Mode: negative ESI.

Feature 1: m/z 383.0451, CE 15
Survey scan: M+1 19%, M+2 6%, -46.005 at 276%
high: [166.028	288.065	303.089 [C16H15O6- loss of SO3]]
mid: [153.020 [C7H5O4-]	165.020 [C8H5O4-]	179.035 [C9H7O4-]	209.081	269.046 [C15H9O5- loss of CH6O4S]	286.049	289.064	289.073 [C15H13O6- loss of CH2O3S]	303.080	321.033	383.045 [C16H15O9S- (precursor)]]
What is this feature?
Ion formula probably C16H15O9S-. Estimated probability 0.60. Elutes at 3.9 min.

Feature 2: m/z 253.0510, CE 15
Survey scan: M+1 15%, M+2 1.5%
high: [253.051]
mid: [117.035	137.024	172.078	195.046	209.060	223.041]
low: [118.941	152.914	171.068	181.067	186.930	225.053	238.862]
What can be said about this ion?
Composition C15H9O4-; not identified further. Elutes at 4.0 min.

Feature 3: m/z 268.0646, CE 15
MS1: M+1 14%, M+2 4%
high: [172.077 [C11H10NO- loss of CH4O3S]	188.108 [C12H14NO- loss of SO3]	252.033 [C11H10NO4S- loss of CH4]]
mid: [173.081	253.039	268.064 [C12H14NO4S- (precursor)]]
low: [133.030	171.068	171.082	189.111	206.867]
What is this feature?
Likely formula C12H15NO4S ([M-H]-, ion C12H14NO4S-). Estimated probability 0.86. Elutes at 3.8 min.

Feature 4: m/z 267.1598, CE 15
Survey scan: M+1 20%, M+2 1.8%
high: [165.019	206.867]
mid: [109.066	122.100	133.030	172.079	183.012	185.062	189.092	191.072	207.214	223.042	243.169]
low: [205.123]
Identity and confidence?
No confident match or formula. Elutes at 4.5 min.

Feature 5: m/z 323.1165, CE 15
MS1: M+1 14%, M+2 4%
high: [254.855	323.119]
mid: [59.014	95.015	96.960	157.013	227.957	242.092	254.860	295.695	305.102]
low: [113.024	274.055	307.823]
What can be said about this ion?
No annotation. Elutes at 4.5 min.

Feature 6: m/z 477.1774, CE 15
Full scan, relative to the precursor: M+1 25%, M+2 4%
high: [253.124 [C17H17O2-]	301.143 [C18H21O4- loss of C6H8O6]	477.177 [C24H29O10- (precursor)]]
mid: [85.029 [C4H5O2-]	96.960	113.024 [C5H5O3-]	121.029 [C7H5O2-]	175.026 [C6H7O6-]	216.912	302.146	302.151	303.153]
low: [241.126 [C16H17O2-]	358.842]
Identity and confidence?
Ion formula probably C24H29O10-. Estimated probability 0.70. Elutes at 3.0 min.

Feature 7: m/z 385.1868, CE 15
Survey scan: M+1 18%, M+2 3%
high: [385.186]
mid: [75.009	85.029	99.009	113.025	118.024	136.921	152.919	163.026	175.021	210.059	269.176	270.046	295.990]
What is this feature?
Composition C19H29O8-; not identified further. A better scan would help confirm this. Elutes at 3.4 min.

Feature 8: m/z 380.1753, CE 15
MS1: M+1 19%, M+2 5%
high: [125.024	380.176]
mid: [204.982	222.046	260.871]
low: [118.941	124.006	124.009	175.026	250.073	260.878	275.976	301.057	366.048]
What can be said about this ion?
Unknown. Elutes at 3.0 min.

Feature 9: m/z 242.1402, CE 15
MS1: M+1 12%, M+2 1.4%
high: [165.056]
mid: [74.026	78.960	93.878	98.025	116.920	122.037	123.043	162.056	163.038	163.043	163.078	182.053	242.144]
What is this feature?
Formula candidates: C12H20NO4- 0.79. If right, neutral C12H21NO4, [M-H]-. Under C12H20NO4-: peaks explained: 165.056 C9H9O3-, 163.078 C10H11O2-, 162.056 C9H8NO2-, 98.025 C4H4NO2-, 74.026 C2H4NO2-. Elutes at 3.0 min.

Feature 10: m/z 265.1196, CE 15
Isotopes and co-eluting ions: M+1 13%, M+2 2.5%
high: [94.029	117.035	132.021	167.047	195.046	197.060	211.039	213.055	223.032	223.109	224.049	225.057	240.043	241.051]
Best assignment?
Formula candidates: C13H17N2O4- 0.30. Mass differences fit C2H2O to 223.109. Elutes at 3.2 min.

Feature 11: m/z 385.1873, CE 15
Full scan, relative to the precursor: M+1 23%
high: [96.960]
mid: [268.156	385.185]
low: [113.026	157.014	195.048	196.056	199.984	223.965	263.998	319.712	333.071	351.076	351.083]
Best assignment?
Composition C19H29O8-; not identified further. A better scan would help confirm this. Much of the strong signal is not assigned to this ion. Elutes at 4.2 min.

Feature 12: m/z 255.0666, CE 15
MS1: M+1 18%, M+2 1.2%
high: [149.024 [C8H5O3- loss of C7H6O]]
mid: [91.019	121.030 [C7H5O2- loss of C8H6O2]	135.010	137.025 [C7H5O3- loss of C8H6O]	196.050	210.065	224.045	255.068 [C15H11O4- (precursor)]]
low: [93.034 [C6H5O- loss of C9H6O3]	133.024	148.018	150.028	209.057]
Annotation?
Tentatively Dihydrodaidzein, O=C1c2ccc(O)cc2OCC1c1ccc(O)cc1 or a related isomer (C15H12O4, [M-H]-). Estimated probability 0.58. Elutes at 4.3 min.
Candidates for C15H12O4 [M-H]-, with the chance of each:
- Dihydrodaidzein, O=C1c2ccc(O)cc2OCC1c1ccc(O)cc1 41%
- 5-hydroxy-3-(4-hydroxyphenyl)-2,3-dihydrochromen-4-one, O=C1c2c(O)cccc2OCC1c1ccc(O)cc1 4%
- O=C1c2ccc(O)cc2OCC1c1cccc(O)c1 (in silico) 3%
- something else 52%

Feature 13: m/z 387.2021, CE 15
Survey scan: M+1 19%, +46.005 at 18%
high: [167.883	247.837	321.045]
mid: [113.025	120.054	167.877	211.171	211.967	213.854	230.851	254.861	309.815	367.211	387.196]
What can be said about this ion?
Mass differences fit C6H8O6 to 211.171. Elutes at 4.7 min.

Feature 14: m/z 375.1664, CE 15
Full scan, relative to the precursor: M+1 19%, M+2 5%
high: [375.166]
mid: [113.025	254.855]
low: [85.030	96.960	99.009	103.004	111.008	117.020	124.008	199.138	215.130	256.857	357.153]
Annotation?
Ion formula probably C17H27O9-. Elutes at 4.8 min.

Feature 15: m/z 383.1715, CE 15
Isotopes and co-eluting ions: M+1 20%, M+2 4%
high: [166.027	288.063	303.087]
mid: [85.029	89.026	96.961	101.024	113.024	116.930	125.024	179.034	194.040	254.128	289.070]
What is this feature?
Mass differences fit C5H7NO3 to 254.128. Elutes at 3.7 min.

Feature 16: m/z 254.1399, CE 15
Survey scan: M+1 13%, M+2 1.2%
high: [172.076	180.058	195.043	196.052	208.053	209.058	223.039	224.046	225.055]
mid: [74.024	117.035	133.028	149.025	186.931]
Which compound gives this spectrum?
Unknown. Elutes at 3.8 min.

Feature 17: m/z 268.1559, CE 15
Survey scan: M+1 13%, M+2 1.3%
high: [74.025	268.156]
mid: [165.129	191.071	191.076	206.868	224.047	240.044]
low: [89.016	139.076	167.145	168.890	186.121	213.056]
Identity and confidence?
Unknown. Elutes at 4.2 min.

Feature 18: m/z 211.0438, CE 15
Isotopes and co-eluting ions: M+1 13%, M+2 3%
high: [108.021	163.040 [C9H7O3- loss of CH4S]	211.043 [C10H11O3S- (precursor)]]
mid: [134.038	135.045 [C8H7O2- loss of C2H4OS]	136.018	142.096]
low: [79.055 [C6H7- loss of C4H4O3S]	107.049	108.120	109.026	121.029 [C7H5O2- loss of C3H6OS]	122.041	132.046]
What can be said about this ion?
Likely formula C10H12O3S ([M-H]-, ion C10H11O3S-). A better scan would help confirm this. Estimated probability 0.72. Elutes at 3.7 min.

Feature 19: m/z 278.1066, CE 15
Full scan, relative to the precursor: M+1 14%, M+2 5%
high: [124.007 [C2H6NO3S- loss of C9H14O2]]
mid: [79.956	96.960 [HO4S- loss of C11H19NO]	115.902	195.065 [C10H11O4- loss of CH9NOS]	238.131]
low: [80.052 [C5H6N- loss of C6H14O5S]	96.020	120.937	135.083 [C9H11O- loss of C2H9NO4S]	147.007	202.085	204.113	278.105 [C11H20NO5S- (precursor)]]
Annotation?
Likely formula C11H21NO5S ([M-H]-, ion C11H20NO5S-). A better scan would help confirm this. Estimated probability 0.79. Elutes at 3.4 min.

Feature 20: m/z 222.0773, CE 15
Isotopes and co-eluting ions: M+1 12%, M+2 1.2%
high: [94.030 [C5H4NO- loss of C6H8O3]]
mid: [120.046 [C7H6NO- loss of C4H6O3]	148.077 [C9H10NO- loss of C2H2O3]]
low: [53.928	66.036 [C4H4N- loss of C7H8O4]	71.952	95.033	95.128	95.952	110.972	146.062 [C9H8NO- loss of C2H4O3]	158.068	159.068	167.051]
What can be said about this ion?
Likely formula C11H13NO4 ([M-H]-, ion C11H12NO4-). Estimated probability 0.84. Elutes at 2.9 min.

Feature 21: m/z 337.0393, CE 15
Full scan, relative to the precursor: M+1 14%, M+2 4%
high: [137.025 [C7H5O3-]	257.083 [C15H13O4- loss of SO3]]
mid: [138.028	337.040 [C15H13O7S- (precursor)]]
low: [109.030	119.050 [C8H7O-]	258.086]
Annotation?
Likely formula C15H14O7S ([M-H]-, ion C15H13O7S-). Estimated probability 0.83. Elutes at 4.3 min.

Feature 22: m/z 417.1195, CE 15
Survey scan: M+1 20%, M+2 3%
high: [119.050 [C8H7O-]	121.030 [C7H5O2-]	135.045 [C8H7O2-]	241.088 [C15H13O3- loss of C6H8O6]]
mid: [85.030 [C4H5O2-]	91.055 [C7H7-]	93.034 [C6H5O-]	99.009 [C4H3O3-]	113.025 [C5H5O3-]	147.045 [C9H7O2-]	242.091	417.119 [C21H21O9- (precursor)]]
low: [95.014 [C5H3O2-]	122.033]
Identity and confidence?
Tentatively Equol 7-O-glucuronide, O=C(O)C1OC(Oc2ccc3c(c2)OCC(c2ccc(O)cc2)C3)C(O)C(O)C1O or a related isomer (C21H22O9, [M-H]-). Estimated probability 0.50. Elutes at 3.1 min.

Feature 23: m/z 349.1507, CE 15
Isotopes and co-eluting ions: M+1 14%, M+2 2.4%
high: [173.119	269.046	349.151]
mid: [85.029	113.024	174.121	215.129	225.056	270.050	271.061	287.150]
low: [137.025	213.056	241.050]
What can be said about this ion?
Formula candidates: C16H21N4O5- 0.17. Mass differences fit C6H8O6 to 173.119. Elutes at 2.9 min.

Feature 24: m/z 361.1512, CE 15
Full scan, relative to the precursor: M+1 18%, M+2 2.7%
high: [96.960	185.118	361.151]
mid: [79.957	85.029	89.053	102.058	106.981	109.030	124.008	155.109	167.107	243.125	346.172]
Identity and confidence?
Ion formula probably C16H25O9-. Much of the strong signal is not assigned to this ion. Elutes at 3.1 min.

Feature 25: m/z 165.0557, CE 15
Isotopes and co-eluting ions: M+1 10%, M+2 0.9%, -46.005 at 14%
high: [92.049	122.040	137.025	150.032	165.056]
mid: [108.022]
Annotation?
Composition C9H9O3-; not identified further. Elutes at 2.9 min.

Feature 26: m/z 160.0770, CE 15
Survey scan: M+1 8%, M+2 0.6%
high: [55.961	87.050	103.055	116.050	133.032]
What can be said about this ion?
Ion formula probably C10H10NO-. Elutes at 3.4 min.

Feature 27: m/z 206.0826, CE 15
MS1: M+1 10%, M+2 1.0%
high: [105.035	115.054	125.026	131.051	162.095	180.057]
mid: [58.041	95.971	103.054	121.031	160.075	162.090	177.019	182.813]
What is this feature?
Ion formula probably C11H12NO3-. Elutes at 3.2 min.

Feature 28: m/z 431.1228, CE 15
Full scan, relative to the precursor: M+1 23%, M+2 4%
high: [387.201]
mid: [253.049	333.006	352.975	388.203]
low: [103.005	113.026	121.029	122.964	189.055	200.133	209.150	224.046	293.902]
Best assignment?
Unknown. Elutes at 3.5 min.

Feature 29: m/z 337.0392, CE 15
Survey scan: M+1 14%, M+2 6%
high: [96.960 [HO4S-]	135.045 [C8H7O2-]	216.910	254.054	257.083 [C15H13O4- loss of SO3]	337.039 [C15H13O7S- (precursor)]]
mid: [121.030 [C7H5O2-]	149.022	150.029	152.895	255.057	256.064	256.074	258.086]
What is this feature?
Likely formula C15H14O7S ([M-H]-, ion C15H13O7S-). A better scan would help confirm this. Estimated probability 0.90. Elutes at 3.6 min.

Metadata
Instrument: Waters SYNAPT G2-S
